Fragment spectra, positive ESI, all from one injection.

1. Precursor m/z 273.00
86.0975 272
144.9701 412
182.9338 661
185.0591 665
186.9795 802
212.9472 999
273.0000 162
Reads as inorganic or metal-containing ion. This scan alone may not settle the call. (p = 0.78). Elutes at 109 s.

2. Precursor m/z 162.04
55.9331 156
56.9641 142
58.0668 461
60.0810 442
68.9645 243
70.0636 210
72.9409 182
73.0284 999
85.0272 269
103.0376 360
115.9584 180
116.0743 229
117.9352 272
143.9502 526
Low-mass fragments fit 73.0284 C3H5O2+. Elutes at 109 s.

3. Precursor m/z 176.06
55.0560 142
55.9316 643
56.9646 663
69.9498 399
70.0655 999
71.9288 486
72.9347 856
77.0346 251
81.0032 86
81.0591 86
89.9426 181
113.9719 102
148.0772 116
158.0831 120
Reads as inorganic or metal-containing ion. (p = 0.80). Elutes at 109 s.

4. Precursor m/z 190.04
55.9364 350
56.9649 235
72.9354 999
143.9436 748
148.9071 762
Reads as inorganic or metal-containing ion. This scan alone may not settle the call. (p = 0.78). Elutes at 109 s.

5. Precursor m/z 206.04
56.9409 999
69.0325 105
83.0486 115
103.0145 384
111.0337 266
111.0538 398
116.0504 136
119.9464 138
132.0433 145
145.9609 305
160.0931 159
Reads as inorganic or metal-containing ion. This scan alone may not settle the call. (p = 0.78). Elutes at 109 s.

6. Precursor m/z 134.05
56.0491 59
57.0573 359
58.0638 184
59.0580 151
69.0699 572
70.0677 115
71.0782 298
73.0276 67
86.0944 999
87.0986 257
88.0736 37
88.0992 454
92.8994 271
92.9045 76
Reads as inorganic or metal-containing ion. This scan alone may not settle the call. (p = 0.78). Elutes at 110 s.

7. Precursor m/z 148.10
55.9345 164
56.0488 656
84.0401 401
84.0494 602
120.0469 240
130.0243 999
Reads as inorganic or metal-containing ion. This scan alone may not settle the call. (p = 0.78). Elutes at 110 s.

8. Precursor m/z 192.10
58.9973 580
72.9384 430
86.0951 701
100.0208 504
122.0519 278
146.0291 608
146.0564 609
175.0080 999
Reads as inorganic or metal-containing ion. This scan alone may not settle the call. (p = 0.78). Elutes at 110 s.

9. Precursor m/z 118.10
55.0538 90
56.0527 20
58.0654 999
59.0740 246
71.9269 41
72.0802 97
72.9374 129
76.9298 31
Unassigned. Elutes at 110 s.

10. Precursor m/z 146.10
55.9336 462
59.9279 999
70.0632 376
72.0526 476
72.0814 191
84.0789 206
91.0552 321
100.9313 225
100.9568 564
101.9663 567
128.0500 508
Reads as inorganic or metal-containing ion. This scan alone may not settle the call. (p = 0.78). Elutes at 110 s.

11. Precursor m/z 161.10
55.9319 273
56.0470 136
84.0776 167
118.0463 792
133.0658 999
Reads as inorganic or metal-containing ion. This scan alone may not settle the call. (p = 0.78). Elutes at 110 s.

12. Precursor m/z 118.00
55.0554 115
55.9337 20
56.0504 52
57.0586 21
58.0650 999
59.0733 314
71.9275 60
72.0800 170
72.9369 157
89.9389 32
Reads as inorganic or metal-containing ion. This scan alone may not settle the call. (p = 0.78). Elutes at 110 s.

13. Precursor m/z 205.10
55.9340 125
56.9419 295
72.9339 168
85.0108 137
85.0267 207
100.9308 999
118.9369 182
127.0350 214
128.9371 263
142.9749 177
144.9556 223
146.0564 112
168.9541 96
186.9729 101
Reads as inorganic or metal-containing ion. (p = 0.80). Elutes at 110 s.

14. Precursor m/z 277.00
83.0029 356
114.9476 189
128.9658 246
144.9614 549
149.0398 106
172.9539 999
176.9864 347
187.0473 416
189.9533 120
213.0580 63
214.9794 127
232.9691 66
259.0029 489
Reads as inorganic or metal-containing ion. This scan alone may not settle the call. (p = 0.78). Elutes at 111 s.

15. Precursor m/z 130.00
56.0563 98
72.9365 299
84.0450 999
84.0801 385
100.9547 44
Reads as inorganic or metal-containing ion. This scan alone may not settle the call. (p = 0.78). Elutes at 111 s.

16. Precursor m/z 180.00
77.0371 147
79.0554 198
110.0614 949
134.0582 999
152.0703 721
Reads as inorganic or metal-containing ion. This scan alone may not settle the call. (p = 0.78). Elutes at 111 s.

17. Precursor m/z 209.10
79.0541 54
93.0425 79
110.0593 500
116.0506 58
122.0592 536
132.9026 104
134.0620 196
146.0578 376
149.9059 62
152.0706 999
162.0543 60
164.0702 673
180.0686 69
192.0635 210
Reads as inorganic or metal-containing ion. This scan alone may not settle the call. (p = 0.78). Elutes at 111 s.

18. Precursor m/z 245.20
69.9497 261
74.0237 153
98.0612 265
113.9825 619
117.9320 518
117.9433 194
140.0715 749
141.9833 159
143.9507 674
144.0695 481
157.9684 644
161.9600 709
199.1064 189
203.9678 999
Reads as inorganic or metal-containing ion. This scan alone may not settle the call. (p = 0.78). Elutes at 111 s.

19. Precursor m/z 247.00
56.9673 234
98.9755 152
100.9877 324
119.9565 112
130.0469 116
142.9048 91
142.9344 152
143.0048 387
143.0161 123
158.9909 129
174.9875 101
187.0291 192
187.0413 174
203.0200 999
Reads as inorganic or metal-containing ion. This scan alone may not settle the call. (p = 0.78). Elutes at 111 s.

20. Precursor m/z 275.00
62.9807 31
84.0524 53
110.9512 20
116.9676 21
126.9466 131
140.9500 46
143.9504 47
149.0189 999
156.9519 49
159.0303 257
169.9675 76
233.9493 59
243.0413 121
Reads as inorganic or metal-containing ion. This scan alone may not settle the call. (p = 0.78). Elutes at 111 s.

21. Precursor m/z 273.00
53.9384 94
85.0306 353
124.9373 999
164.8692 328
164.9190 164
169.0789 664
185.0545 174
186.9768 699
Reads as inorganic or metal-containing ion. This scan alone may not settle the call. (p = 0.78). Elutes at 111 s.

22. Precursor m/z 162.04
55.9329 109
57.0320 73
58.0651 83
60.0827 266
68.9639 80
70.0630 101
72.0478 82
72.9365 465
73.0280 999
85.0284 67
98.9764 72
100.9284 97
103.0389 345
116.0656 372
Low-mass fragments fit 103.0389 C4H7O3+, 85.0284 C4H5O2+, 73.0280 C3H5O2+, 58.0651 C3H8N+. Elutes at 112 s.

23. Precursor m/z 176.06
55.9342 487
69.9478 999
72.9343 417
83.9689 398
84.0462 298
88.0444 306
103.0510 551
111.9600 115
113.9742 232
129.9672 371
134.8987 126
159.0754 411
Reads as inorganic or metal-containing ion. This scan alone may not settle the call. (p = 0.78). Elutes at 112 s.

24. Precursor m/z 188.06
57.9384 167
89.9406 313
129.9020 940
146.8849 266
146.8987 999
Reads as inorganic or metal-containing ion. This scan alone may not settle the call. (p = 0.78). Elutes at 112 s.

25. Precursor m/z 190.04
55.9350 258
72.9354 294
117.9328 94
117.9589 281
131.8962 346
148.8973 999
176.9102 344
Reads as inorganic or metal-containing ion. (p = 0.80). Elutes at 112 s.

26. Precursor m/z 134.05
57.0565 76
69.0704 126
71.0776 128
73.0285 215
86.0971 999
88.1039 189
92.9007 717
Reads as inorganic or metal-containing ion. This scan alone may not settle the call. (p = 0.78). Elutes at 112 s.

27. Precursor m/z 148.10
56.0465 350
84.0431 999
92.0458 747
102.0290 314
Reads as inorganic or metal-containing ion. This scan alone may not settle the call. (p = 0.78). Elutes at 112 s.

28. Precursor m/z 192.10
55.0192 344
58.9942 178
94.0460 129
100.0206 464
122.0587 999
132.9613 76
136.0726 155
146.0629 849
Reads as inorganic or metal-containing ion. This scan alone may not settle the call. (p = 0.78). Elutes at 112 s.

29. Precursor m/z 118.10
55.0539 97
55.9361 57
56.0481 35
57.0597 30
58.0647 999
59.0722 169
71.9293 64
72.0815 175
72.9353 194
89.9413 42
No annotation. Elutes at 112 s.

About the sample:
Sample origin: Mus musculus
MS platform: ABI Sciex 5600 TripleTOF
Treatment: none (chow diet)
Material: serum
Genotype: Ahr heterozygous (Ahr+/-)
Sample: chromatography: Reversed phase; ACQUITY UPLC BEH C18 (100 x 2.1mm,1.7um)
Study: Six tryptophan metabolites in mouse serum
